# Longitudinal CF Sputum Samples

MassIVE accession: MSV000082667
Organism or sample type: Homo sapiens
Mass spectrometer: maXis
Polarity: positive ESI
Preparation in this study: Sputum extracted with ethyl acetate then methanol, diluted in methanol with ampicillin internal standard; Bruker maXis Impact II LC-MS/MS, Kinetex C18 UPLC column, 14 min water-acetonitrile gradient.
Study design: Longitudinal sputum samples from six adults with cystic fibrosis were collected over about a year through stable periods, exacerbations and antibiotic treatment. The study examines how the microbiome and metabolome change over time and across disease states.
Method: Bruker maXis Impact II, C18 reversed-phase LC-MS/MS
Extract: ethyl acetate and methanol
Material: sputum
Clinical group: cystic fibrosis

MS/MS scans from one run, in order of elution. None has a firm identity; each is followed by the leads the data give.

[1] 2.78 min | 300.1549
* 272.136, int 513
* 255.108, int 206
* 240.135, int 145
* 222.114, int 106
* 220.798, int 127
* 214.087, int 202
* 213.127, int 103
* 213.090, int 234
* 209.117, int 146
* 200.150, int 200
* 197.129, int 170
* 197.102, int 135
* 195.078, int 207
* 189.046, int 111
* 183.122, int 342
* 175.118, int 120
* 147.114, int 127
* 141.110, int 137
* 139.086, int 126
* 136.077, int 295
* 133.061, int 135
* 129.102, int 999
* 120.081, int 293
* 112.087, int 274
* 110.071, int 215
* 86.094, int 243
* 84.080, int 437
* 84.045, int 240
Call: Tentative composition C13H22N3O5+. This spectrum alone may not be enough to confirm it. Estimated probability 0.66.
Fragment ions: 84.045: C4H6NO+; 84.080: C5H10N+; 110.071: C5H8N3+; 112.087: C5H10N3+; 120.081: C8H10N+; 129.102: C6H13N2O+; 133.061: C4H9N2O3+; 139.086: C7H11N2O+; 195.078: C12H9N3+•; 197.129: C10H17N2O2+; 209.117: C12H17O3+ (CH5N3O2 lost); 213.090: C12H11N3O+•; 272.136: C12H20N2O5+•

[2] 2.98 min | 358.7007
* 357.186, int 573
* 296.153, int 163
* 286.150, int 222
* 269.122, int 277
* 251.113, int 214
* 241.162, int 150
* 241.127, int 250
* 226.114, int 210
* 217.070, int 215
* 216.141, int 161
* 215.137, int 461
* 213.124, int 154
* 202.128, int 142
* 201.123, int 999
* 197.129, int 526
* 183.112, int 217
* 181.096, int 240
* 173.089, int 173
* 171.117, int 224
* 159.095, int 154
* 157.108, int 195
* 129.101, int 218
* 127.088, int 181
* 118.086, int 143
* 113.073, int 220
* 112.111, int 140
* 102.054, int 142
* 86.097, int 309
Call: Small ions: 157.108 C6H13N4O+, 118.086 C5H12NO2+, 112.111 C7H14N+.

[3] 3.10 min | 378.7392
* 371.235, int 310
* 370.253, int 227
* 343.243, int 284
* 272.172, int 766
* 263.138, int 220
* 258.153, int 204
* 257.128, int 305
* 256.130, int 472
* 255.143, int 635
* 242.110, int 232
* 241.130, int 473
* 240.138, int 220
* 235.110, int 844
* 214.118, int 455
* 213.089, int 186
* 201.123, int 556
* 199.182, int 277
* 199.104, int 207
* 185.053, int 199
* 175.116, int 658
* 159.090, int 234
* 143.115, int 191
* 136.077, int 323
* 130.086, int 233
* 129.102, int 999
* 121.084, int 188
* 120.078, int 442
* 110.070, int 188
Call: Small ions: 130.086 C6H12NO2+, 129.102 C6H13N2O+.

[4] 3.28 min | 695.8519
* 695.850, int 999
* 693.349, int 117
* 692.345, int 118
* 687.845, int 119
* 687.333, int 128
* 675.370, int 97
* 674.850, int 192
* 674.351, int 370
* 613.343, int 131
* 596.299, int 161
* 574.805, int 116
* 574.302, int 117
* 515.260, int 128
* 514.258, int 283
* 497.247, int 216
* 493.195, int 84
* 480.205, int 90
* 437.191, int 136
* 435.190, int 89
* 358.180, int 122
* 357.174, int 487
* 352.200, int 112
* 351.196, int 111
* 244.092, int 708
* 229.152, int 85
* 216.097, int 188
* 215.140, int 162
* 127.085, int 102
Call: Not annotated.

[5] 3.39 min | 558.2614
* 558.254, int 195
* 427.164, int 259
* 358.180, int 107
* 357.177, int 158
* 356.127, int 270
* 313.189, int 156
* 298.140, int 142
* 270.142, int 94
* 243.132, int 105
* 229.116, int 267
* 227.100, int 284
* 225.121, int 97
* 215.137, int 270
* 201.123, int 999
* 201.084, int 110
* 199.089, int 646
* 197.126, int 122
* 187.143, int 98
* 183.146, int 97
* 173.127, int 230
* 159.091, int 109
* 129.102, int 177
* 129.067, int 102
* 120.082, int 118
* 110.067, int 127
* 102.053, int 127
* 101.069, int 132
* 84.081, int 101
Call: Small ions: 159.091 C10H11N2+, 129.102 C6H13N2O+.

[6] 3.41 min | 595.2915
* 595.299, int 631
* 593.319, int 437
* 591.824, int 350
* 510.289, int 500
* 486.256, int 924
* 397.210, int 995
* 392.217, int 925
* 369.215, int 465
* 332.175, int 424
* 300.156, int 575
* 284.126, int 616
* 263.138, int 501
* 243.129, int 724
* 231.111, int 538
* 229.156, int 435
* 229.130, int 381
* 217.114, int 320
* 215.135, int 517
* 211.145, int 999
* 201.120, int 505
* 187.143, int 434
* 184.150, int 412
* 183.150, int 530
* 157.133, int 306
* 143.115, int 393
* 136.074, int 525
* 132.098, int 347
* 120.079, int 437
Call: Small ions: 157.133 C8H17N2O+.

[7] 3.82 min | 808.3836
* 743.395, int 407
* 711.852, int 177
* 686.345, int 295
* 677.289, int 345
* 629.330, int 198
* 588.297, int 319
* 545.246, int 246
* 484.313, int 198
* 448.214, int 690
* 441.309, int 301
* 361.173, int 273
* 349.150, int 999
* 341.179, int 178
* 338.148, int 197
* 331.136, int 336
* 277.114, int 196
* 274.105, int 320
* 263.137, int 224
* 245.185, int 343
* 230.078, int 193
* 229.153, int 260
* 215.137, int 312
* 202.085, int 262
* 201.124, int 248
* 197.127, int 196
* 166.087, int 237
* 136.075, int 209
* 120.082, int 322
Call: Small ions: 136.075 C8H10NO+.

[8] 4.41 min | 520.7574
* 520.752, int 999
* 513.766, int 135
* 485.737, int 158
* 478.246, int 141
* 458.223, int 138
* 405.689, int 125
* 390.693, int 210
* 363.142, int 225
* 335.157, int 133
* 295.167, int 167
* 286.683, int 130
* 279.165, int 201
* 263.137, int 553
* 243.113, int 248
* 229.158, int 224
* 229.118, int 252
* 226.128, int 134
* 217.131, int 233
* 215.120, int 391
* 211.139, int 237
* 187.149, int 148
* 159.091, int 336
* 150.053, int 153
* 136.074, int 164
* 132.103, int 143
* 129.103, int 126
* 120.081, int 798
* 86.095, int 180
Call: Small ions: 159.091 C10H11N2+, 120.081 C8H10N+.
